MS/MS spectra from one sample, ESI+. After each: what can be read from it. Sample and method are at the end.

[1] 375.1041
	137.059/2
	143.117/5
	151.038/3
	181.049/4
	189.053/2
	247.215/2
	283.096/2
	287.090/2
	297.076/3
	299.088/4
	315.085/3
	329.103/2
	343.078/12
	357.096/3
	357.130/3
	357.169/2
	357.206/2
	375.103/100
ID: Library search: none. No confident formula. Mass differences fit CH4O to 343.078. Low-mass fragments fit 143.117 C7H15N2O+, 137.059 C8H9O2+. It comes off at 5.4 min.

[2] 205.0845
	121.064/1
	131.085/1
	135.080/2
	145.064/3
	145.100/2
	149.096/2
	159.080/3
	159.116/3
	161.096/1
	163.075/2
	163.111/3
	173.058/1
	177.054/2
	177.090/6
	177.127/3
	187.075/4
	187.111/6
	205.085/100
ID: Assigned ions: 187.075 C12H11O2+, 177.090 C11H13O2+, 163.075 C10H11O2+, 159.080 C11H11O+, 145.064 C10H9O+, 135.080 C9H11O+. The ion is C12H13O3+. It comes off at 5.5 min.

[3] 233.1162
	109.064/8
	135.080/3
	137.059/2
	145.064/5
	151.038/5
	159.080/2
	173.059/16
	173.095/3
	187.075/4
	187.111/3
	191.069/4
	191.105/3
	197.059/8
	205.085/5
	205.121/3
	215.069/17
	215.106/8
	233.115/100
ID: Fragment formulas: 215.106 C14H15O2+, 205.085 C12H13O3+, 173.059 C11H9O2+, 151.038 C8H7O3+, 145.064 C10H9O+, 109.064 C7H9O+. The ion is C14H17O3+. It comes off at 5.7 min.

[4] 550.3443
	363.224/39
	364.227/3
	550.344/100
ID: Best ion formula, uncertain: C27H49N3NaO7+. It comes off at 5.8 min.

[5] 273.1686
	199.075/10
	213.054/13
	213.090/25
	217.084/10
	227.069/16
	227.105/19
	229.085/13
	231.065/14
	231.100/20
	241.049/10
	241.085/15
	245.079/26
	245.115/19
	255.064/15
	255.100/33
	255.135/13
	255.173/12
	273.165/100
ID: Best ion formula, uncertain: C14H25O5+. This ion alone may not settle the call. It comes off at 5.9 min.

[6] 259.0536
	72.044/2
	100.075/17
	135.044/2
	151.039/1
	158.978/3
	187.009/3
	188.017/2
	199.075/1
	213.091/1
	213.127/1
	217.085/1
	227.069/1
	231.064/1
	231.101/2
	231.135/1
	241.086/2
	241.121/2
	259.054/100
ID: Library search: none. No confident formula. Low-mass fragments fit 100.075 C5H10NO+, 72.044 C3H6NO+. It comes off at 6.0 min.

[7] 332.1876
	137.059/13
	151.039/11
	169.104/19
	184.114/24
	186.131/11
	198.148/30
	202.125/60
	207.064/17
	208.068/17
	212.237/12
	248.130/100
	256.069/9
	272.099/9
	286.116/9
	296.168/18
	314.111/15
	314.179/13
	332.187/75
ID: Main product ions: 248.130 C11H22NO3S+, 202.125 C10H20NOS+, 198.148 C11H20NO2+, 184.114 C10H18NS+, 169.104 C10H17S+, 137.059 C8H9O2+. Likely formula C16H29NO4S ([M+H]+, ion C16H30NO4S+). It comes off at 6.1 min.

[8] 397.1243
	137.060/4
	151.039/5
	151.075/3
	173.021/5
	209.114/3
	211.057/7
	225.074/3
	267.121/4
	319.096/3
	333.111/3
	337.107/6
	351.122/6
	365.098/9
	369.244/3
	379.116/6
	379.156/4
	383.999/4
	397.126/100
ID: Assigned ions: 365.098 C19H18NaO6+, 211.057 C8H12NaO5+, 173.021 C8H6NaO3+, 151.039 C8H7O3+. Likely formula C20H22O7 ([M+Na]+, ion C20H22NaO7+). It comes off at 6.2 min.

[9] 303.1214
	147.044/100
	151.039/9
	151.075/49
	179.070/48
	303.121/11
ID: Fragments: 179.070 C10H11O3+, 151.075 C9H11O2+, 151.039 C8H7O3+, 147.044 C9H7O2+. Tentatively 1,2-bis(4-hydroxy-3-methoxyphenyl)propan-1-one, COc1cc(C(=O)C(C)c2ccc(O)c(OC)c2)ccc1O or a related isomer (C17H18O5, [M+H]+). It comes off at 6.2 min.
Structure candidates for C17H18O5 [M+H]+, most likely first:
- 1,2-bis(4-hydroxy-3-methoxyphenyl)propan-1-one, COc1cc(C(=O)C(C)c2ccc(O)c(OC)c2)ccc1O, p=0.35
- 2-methoxy-5-[1-(6-methoxy-1,3-benzodioxol-5-yl)ethyl]phenol, COc1ccc(C(C)c2cc3c(cc2OC)OCO3)cc1O, p=0.05
- none of these, p=0.60

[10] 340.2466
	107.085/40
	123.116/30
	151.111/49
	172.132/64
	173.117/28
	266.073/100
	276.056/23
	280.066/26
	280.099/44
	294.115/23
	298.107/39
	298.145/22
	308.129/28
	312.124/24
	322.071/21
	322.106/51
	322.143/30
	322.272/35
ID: Peaks explained: 173.117 C9H17O3+, 172.132 C9H18NO2+, 151.111 C10H15O+, 123.116 C9H15+, 107.085 C8H11+. Best ion formula, uncertain: C19H34NO4+. It comes off at 6.3 min.

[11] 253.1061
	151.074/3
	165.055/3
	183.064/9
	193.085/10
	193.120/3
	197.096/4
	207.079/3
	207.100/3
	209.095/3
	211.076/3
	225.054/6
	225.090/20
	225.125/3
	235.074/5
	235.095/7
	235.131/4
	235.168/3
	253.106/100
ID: Assigned ions: 235.095 C13H15O4+, 207.100 C12H15O3+, 193.085 C11H13O3+, 183.064 C9H11O4+, 165.055 C9H9O3+, 151.074 C9H11O2+. Best ion formula, uncertain: C13H17O5+. It comes off at 6.3 min.

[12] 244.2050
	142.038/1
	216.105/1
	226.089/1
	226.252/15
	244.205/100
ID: Best ion formula, uncertain: C17H26N+. It comes off at 6.3 min.

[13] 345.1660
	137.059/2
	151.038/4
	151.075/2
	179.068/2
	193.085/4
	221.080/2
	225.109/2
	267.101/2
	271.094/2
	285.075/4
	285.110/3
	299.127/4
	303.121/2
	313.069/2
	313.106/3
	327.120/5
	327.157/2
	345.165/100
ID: Fragments: 225.109 C10H18NaO4+, 193.085 C11H13O3+, 151.038 C8H7O3+, 137.059 C8H9O2+. Best ion formula, uncertain: C18H26NaO5+. It comes off at 6.4 min.

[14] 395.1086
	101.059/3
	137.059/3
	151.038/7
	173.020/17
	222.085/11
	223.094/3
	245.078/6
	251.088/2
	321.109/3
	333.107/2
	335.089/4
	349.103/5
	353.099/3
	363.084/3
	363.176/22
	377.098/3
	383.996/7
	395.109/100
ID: Best ion formula, uncertain: C20H20NaO7+. It comes off at 6.6 min.

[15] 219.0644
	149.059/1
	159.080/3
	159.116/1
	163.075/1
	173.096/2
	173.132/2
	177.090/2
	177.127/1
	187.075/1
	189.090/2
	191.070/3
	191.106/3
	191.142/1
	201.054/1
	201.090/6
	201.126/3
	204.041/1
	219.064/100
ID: Fragment formulas: 201.054 C12H9O3+, 191.070 C11H11O3+, 163.075 C10H11O2+, 149.059 C9H9O2+. Best ion formula, uncertain: C12H11O4+. It comes off at 6.6 min.

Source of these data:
Source given for the study: environmental samples
Mass spectrometer: LTQ Orbitrap Elite
Material: aerosol
Setting: coastal air
Latitude and longitude as deposited: 32.54 N, 117.12 W
Site: Border Field
Method: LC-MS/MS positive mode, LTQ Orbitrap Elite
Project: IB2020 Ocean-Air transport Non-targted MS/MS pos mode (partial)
